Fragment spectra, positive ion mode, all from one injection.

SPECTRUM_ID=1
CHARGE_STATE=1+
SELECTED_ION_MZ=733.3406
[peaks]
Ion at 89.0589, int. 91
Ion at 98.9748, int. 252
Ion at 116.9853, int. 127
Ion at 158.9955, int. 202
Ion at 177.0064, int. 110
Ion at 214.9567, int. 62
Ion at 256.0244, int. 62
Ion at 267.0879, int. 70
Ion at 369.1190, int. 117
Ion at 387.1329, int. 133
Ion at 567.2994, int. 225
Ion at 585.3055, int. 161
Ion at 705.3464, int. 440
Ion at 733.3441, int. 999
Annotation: Mass differences fit CO to 705.3464. Low-mass fragments fit 89.0589 C4H9O2+. Commonly read as 89.0589 (polyethylene glycol unit), though other structures fit. RT 230 s.

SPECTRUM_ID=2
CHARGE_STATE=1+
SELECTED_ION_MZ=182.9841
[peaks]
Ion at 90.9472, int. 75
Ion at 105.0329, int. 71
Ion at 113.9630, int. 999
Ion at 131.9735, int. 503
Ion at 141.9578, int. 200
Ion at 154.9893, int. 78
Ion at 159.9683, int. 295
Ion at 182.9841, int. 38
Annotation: Reads as inorganic or metal-containing ion. (p = 0.80). RT 270 s.

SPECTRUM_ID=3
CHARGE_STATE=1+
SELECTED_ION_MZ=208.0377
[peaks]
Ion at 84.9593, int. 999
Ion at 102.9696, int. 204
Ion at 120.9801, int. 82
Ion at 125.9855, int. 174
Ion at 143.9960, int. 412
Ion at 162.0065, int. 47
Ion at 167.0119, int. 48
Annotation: Probably not a sample metabolite as such: calcium adduct ion, CaC7H10N3O2+. (p = 0.80). RT 284 s.

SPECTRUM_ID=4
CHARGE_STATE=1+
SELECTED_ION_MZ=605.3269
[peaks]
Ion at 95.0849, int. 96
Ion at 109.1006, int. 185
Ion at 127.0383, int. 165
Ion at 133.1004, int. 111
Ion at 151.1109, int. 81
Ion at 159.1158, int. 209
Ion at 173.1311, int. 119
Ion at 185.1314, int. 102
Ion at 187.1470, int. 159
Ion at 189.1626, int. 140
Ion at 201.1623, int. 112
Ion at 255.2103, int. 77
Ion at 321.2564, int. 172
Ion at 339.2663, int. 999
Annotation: Low-mass fragments fit 173.1311 C13H17+, 159.1158 C12H15+, 151.1109 C10H15O+, 133.1004 C10H13+, 127.0383 C6H7O3+, 109.1006 C8H13+, 95.0849 C7H11+. Formula candidates: C33H49O10+, score 0.27; C31H50NaO10+, score 0.08. RT 250 s.

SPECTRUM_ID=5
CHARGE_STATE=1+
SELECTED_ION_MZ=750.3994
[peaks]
Ion at 85.0281, int. 257 C4H5O2+
Ion at 109.0278, int. 172 C6H5O2+
Ion at 109.1005, int. 359 C8H13+
Ion at 127.0382, int. 266 C6H7O3+
Ion at 147.1157, int. 136 C11H15+
Ion at 189.1263, int. 377 C13H17O+
Ion at 325.2143, int. 425 C22H29O2+
Ion at 343.2248, int. 174 C22H31O3+
Ion at 367.2247, int. 203 C24H31O3+
Ion at 385.2348, int. 470 C24H33O4+
Ion at 407.2926, int. 147 C28H39O2+
Ion at 425.3040, int. 151 C28H41O3+
Ion at 449.3023, int. 254 C30H41O3+
Ion at 467.3129, int. 999 C30H43O4+
Annotation: Ion C39H60NO13+, likely [M+NH4]+ of C39H56O13; structure open. (p = 0.81). RT 256 s.
Chance of each structure for C39H56O13 [M+NH4]+: CC(C)=CC1CC(C)(O)C2C(CC3(C)C4CC=C5C(CC(OC6OC(COC(=O)CC(=O)O)C(O)C(O)C6O)C(=O)C5(C)C)C4(C)C(=O)CC23C)O1 (in silico) (17%); not listed (83%)

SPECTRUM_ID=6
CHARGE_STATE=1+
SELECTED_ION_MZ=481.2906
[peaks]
Ion at 95.0484, int. 760 C6H7O+
Ion at 97.0641, int. 215 C6H9O+
Ion at 105.0691, int. 113 C8H9+
Ion at 107.0847, int. 126 C8H11+
Ion at 111.0796, int. 114 C7H11O+
Ion at 123.0795, int. 116 C8H11O+
Ion at 145.1001, int. 145 C11H13+
Ion at 147.1157, int. 205 C11H15+
Ion at 159.1157, int. 126 C12H15+
Ion at 171.1155, int. 138 C13H15+
Ion at 175.1105, int. 106 C12H15O+
Ion at 189.1259, int. 276 C13H17O+
Ion at 463.2808, int. 187 C30H39O4+ (loss of H2O)
Ion at 481.2914, int. 999 C30H41O5+ precursor
Annotation: Tentative composition C30H41O5+. This scan alone may not settle the call. (p = 0.68). RT 220 s.

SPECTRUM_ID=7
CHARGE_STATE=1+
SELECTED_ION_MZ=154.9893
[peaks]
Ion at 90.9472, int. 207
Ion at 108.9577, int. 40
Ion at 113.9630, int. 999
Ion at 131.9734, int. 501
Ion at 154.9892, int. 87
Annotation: Reads as inorganic or metal-containing ion. (p = 0.80). RT 253 s.

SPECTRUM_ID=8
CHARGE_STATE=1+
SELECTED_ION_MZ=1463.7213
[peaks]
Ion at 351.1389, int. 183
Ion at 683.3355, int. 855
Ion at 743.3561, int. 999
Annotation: Tentative composition C76H112NaO26+. Some main peaks are unassigned, so the spectrum may be mixed. RT 221 s.

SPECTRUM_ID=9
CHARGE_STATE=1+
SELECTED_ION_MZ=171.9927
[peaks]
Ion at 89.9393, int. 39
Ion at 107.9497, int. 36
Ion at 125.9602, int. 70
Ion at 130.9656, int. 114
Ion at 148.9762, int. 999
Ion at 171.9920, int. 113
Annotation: Reads as inorganic or metal-containing ion. (p = 0.80). RT 246 s.

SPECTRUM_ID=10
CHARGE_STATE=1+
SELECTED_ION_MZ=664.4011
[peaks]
Ion at 107.0848, int. 131 C8H11+
Ion at 109.1005, int. 388 C8H13+
Ion at 147.1159, int. 246 C11H15+
Ion at 149.0952, int. 137 C10H13O+
Ion at 189.1262, int. 536 C13H17O+
Ion at 307.2036, int. 149 C22H27O+
Ion at 325.2143, int. 581 C22H29O2+
Ion at 343.2247, int. 263 C22H31O3+
Ion at 367.2246, int. 275 C24H31O3+
Ion at 385.2350, int. 423 C24H33O4+
Ion at 407.2921, int. 156 C28H39O2+
Ion at 425.3024, int. 169 C28H41O3+
Ion at 449.3022, int. 292
Ion at 467.3129, int. 999 C30H43O4+
Annotation: Ion C36H58NO10+, likely [M+NH4]+ of C36H54O10; structure open. Likely class: Steroids and steroid derivatives. (p = 0.90). RT 247 s.
Chance of each structure for C36H54O10 [M+NH4]+: CC(C)=CC1CC(C)(O)C2C(CC3(C)C4CC=C5C(CC(OC6OC(CO)C(O)C(O)C6O)C(=O)C5(C)C)C4(C)C(=O)CC23C)O1 (in silico) (12%); not listed (88%)

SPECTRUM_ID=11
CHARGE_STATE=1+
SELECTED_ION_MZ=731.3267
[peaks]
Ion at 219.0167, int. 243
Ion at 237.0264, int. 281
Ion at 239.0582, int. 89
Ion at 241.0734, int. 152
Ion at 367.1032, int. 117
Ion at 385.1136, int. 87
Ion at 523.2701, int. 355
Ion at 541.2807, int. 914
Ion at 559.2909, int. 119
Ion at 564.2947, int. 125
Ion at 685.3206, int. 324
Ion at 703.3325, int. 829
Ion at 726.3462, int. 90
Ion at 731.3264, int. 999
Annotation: Mass differences fit CO to 703.3325, CH2O2 to 685.3206. RT 248 s.

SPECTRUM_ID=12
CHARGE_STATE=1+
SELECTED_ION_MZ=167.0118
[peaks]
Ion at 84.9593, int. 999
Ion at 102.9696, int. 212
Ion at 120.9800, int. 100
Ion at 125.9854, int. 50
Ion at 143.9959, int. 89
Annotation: Reads as inorganic or metal-containing ion. (p = 0.80). RT 254 s.

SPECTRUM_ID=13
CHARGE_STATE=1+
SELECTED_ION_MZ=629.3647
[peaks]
Ion at 107.0852, int. 264 C8H11+
Ion at 109.1005, int. 999 C8H13+
Ion at 121.1003, int. 226 C9H13+
Ion at 133.1005, int. 189 C10H13+
Ion at 135.0795, int. 760 C9H11O+
Ion at 149.0953, int. 590 C10H13O+
Ion at 175.1110, int. 196 C12H15O+
Ion at 189.1267, int. 172 C13H17O+
Ion at 217.1576, int. 178 C15H21O+
Ion at 319.2246, int. 249 C20H31O3+
Ion at 385.2359, int. 349 C24H33O4+
Ion at 449.3040, int. 226 C30H41O3+
Ion at 467.3122, int. 386 C30H43O4+
Ion at 563.3337, int. 202 C35H47O6+ (loss of CH6O3)
Annotation: Tentative composition C36H53O9+. (p = 0.78). RT 231 s.

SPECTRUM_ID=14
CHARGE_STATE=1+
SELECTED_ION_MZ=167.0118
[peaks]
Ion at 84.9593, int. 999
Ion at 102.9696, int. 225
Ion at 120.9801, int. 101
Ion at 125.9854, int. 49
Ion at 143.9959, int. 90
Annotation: Reads as inorganic or metal-containing ion. (p = 0.80). RT 232 s.

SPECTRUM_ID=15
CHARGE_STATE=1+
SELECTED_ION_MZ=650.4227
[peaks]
Ion at 107.0853, int. 70 C8H11+
Ion at 109.1005, int. 168 C8H13+
Ion at 135.1159, int. 113 C10H15+
Ion at 137.0956, int. 69 C9H13O+
Ion at 175.1474, int. 90 C13H19+
Ion at 177.1267, int. 73 C12H17O+
Ion at 179.1417, int. 181 C12H19O+
Ion at 189.1629, int. 65 C14H21+
Ion at 217.1575, int. 151 C15H21O+
Ion at 319.2247, int. 999 C20H31O3+
Ion at 353.2463, int. 129 C24H33O2+
Ion at 435.3237, int. 65
Ion at 453.3340, int. 163 C30H45O3+
Ion at 471.3445, int. 270 C30H47O4+
Annotation: Ion C36H60NO9+, likely [M+NH4]+ of C36H56O9; structure open. (p = 0.80). RT 243 s.
Chance of each structure for C36H56O9 [M+NH4]+: CC(C)=CC1CC(C)(O)C2C(CC3(C)C4CC=C5C(CCC(OC6OC(CO)C(O)C(O)C6O)C5(C)C)C4(C)C(=O)CC23C)O1 (in silico) (14%); not listed (86%)

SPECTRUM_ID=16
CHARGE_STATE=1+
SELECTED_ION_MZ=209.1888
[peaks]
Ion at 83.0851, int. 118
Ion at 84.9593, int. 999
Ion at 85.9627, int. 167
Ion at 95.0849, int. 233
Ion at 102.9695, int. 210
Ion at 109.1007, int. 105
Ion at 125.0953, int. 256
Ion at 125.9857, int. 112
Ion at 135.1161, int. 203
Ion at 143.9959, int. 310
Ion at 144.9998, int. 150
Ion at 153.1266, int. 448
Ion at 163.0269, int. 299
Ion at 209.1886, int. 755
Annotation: Ion formula C14H25O+; adduct and structure open. Some main peaks are unassigned, so the spectrum may be mixed. RT 267 s.

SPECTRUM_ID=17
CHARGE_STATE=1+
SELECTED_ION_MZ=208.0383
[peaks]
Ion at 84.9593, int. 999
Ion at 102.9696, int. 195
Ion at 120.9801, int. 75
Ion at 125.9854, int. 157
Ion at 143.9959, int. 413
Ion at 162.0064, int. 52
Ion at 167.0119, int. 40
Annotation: Probably not a sample metabolite as such: calcium adduct ion, CaC7H10N3O2+. (p = 0.80). RT 245 s.

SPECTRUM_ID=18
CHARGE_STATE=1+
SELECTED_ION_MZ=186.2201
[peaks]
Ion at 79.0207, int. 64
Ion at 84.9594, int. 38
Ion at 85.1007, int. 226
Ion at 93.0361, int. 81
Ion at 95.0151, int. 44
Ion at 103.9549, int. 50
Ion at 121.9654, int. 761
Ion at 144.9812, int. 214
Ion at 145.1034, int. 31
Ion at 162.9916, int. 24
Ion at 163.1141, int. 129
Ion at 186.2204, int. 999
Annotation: Ion formula C12H28N+; adduct and structure open. RT 256 s.

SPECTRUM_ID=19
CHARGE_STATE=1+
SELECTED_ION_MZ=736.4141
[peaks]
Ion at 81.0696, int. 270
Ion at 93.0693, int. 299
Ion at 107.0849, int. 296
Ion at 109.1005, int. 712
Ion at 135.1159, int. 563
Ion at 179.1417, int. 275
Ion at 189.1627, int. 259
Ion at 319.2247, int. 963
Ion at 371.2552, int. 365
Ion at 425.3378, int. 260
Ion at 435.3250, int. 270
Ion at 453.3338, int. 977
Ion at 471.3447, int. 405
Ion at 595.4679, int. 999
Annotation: Low-mass fragments fit 135.1159 C10H15+, 109.1005 C8H13+, 107.0849 C8H11+, 93.0693 C7H9+, 81.0696 C6H9+. RT 252 s.

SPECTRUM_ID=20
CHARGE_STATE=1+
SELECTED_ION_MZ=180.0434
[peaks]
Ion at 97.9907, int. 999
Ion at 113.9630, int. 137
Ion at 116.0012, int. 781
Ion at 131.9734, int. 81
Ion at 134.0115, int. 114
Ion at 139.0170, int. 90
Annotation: Probably not a sample metabolite as such: calcium adduct ion, CaC6H10N3O+. (p = 0.79). RT 240 s.

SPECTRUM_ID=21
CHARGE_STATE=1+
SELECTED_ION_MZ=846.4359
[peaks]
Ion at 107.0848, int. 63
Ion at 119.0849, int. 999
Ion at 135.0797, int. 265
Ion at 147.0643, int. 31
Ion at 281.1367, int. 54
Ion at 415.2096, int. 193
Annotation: Low-mass fragments fit 135.0797 C9H11O+, 119.0849 C9H11+, 107.0848 C8H11+. RT 282 s.

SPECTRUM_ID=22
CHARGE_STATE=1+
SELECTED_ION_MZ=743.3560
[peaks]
Ion at 351.1391, int. 255 C16H24NaO7+
Ion at 683.3358, int. 999 C36H52NaO11+ (loss of C2H4O2)
Ion at 743.3564, int. 639 C38H56NaO13+ precursor
Annotation: [M+Na]+ of C38H56O13; probably Cucurbitacin B 2-O-beta-D-glucoside, CC(=O)OC(C)(C)C=CC(=O)C(C)(O)C1C(O)CC2(C)C3CC=C4C(CC(OC5OC(CO)C(O)C(O)C5O)C(=O)C4(C)C)C3(C)C(=O)CC12C or a near isomer. Likely class: Steroids and steroid derivatives. (p = 0.87). RT 222 s.
Chance of each structure for C38H56O13 [M+Na]+: Cucurbitacin B 2-O-beta-D-glucoside, CC(=O)OC(C)(C)C=CC(=O)C(C)(O)C1C(O)CC2(C)C3CC=C4C(CC(OC5OC(CO)C(O)C(O)C5O)C(=O)C4(C)C)C3(C)C(=O)CC12C (49%); CC(=O)OC(C)(C)C=CC(=O)C(C)(O)C1C(OC2OC(CO)C(O)C(O)C2O)CC2(C)C3CC=C4C(CC(O)C(=O)C4(C)C)C3(C)C(=O)CC12C (5%); CC(=O)OC(C)(C)C=CC(=O)C(C)(O)C1C(O)CC2(C)C3CC=C4C(CC5OC6OC(CO)C(O)C(O)C6OC5(O)C4(C)C)C3(C)C(=O)CC12C (5%); not listed (41%)

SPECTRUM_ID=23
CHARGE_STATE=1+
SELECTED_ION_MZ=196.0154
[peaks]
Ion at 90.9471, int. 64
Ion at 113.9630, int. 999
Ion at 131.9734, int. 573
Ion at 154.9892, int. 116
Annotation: Reads as inorganic or metal-containing ion. (p = 0.80). RT 281 s.

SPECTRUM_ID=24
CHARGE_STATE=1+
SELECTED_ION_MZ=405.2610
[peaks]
Ion at 135.0795, int. 367 C9H11O+
Ion at 137.0951, int. 241 C9H13O+
Ion at 159.1159, int. 366 C12H15+
Ion at 177.1263, int. 302 C12H17O+
Ion at 179.1054, int. 252 C11H15O2+
Ion at 205.1572, int. 236 C14H21O+
Ion at 233.1519, int. 225 C15H21O2+
Ion at 339.2301, int. 303 C23H31O2+ (loss of CH6O3)
Ion at 344.1723, int. 999
Ion at 353.1777, int. 300
Ion at 357.2402, int. 418 C23H33O3+ (loss of CH4O2)
Ion at 369.2400, int. 312 C24H33O3+ (loss of 2 H2O)
Ion at 387.2507, int. 424 C24H35O4+ (loss of H2O)
Ion at 405.2625, int. 216 C24H37O5+ precursor
Annotation: Tentative composition C24H37O5+. (p = 0.83). RT 229 s.

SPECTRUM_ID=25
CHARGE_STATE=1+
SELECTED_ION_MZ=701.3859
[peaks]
Ion at 85.0280, int. 237 C4H5O2+
Ion at 107.0851, int. 265 C8H11+
Ion at 109.0278, int. 310 C6H5O2+
Ion at 109.1005, int. 785 C8H13+
Ion at 121.1005, int. 192 C9H13+
Ion at 127.0382, int. 999 C6H7O3+
Ion at 135.1162, int. 416 C10H15+
Ion at 149.0952, int. 216 C10H13O+
Ion at 161.1320, int. 235 C12H17+
Ion at 175.1473, int. 200 C13H19+
Ion at 189.1628, int. 335 C14H21+
Ion at 213.0378, int. 242 C9H9O6+
Ion at 435.3236, int. 203 C30H43O2+
Ion at 453.3338, int. 510 C30H45O3+
Annotation: Tentative composition C39H57O11+. (p = 0.87). RT 251 s.

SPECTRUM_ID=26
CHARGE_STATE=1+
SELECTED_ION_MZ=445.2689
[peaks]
Ion at 95.0485, int. 326 C6H7O+
Ion at 157.1003, int. 85 C12H13+
Ion at 159.1155, int. 83 C12H15+
Ion at 161.0946, int. 125 C11H13O+
Ion at 171.1157, int. 112 C13H15+
Ion at 175.1109, int. 98 C12H15O+
Ion at 187.1104, int. 119 C13H15O+
Ion at 213.1266, int. 84 C15H17O+
Ion at 307.2042, int. 82 C22H27O+
Ion at 385.2498, int. 113 C28H33O+ (loss of C2H4O2)
Ion at 403.2626, int. 108
Ion at 417.2770, int. 85 C29H37O2+ (loss of CO)
Ion at 427.2602, int. 183 C30H35O2+ (loss of H2O)
Ion at 445.2707, int. 999 C30H37O3+ precursor
Annotation: Tentative composition C30H37O3+. This ion alone may not settle the call. (p = 0.62). RT 222 s.

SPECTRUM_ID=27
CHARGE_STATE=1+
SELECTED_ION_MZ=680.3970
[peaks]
Ion at 95.0487, int. 291 C6H7O+
Ion at 123.0795, int. 146 C8H11O+
Ion at 145.1001, int. 159 C11H13+
Ion at 147.1158, int. 335 C11H15+
Ion at 171.1157, int. 205 C13H15+
Ion at 175.1110, int. 195 C12H15O+
Ion at 189.1262, int. 518 C13H17O+
Ion at 305.1894, int. 147 C22H25O+
Ion at 323.1979, int. 278 C22H27O2+
Ion at 405.2769, int. 258
Ion at 423.2878, int. 191 C28H39O3+
Ion at 447.2870, int. 411
Ion at 465.2973, int. 999
Ion at 483.3083, int. 559 C30H43O5+
Annotation: Ion C36H58NO11+, likely [M+NH4]+ of C36H54O11; structure open. (p = 0.91). RT 241 s.

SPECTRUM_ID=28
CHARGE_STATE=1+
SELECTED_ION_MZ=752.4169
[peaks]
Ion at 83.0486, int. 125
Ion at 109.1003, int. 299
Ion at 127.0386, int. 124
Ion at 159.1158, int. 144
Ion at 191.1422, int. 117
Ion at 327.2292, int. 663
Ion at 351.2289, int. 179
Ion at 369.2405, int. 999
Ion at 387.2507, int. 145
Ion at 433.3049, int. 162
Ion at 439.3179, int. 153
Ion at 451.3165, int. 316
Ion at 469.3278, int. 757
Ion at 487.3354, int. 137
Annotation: Formula candidates: C39H62NO13+, score 0.57. If C39H62NO13+: fragment formulas: 469.3278 C30H45O4+, 451.3165 C30H43O3+, 439.3179 C29H43O3+, 387.2507 C24H35O4+, 369.2405 C24H33O3+, 351.2289 C24H31O2+, 327.2292 C22H31O2+, 191.1422 C13H19O+, 159.1158 C12H15+, 127.0386 C6H7O3+, 109.1003 C8H13+, 83.0486 C5H7O+. RT 236 s.

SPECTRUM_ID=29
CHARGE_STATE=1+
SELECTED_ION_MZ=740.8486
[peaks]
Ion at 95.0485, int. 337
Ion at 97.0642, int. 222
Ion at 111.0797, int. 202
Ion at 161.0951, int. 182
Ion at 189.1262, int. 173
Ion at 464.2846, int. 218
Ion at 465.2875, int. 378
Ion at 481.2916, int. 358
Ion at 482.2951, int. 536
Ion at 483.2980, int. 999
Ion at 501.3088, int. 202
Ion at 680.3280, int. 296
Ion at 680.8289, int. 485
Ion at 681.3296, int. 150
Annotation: Mass differences fit C2H4O2 to 680.8289. Low-mass fragments fit 111.0797 C7H11O+, 97.0642 C6H9O+, 95.0485 C6H7O+. RT 220 s.

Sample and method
Source: Cucumis melo
MS platform: Q Exactive
Preparation in this study: Radicles extracted with methanol; C18 UHPLC (Kinetex 50x2 mm) with water/acetonitrile + 0.1% formic acid gradient; Q-Exactive positive-mode data-dependent MS/MS.
Material: seed radicle
Treatment: water control
Title: Bacterized roots 3 (missing samples)
Tags: roots, non-targeted metabolomics, roote-microbe-interaction
MassIVE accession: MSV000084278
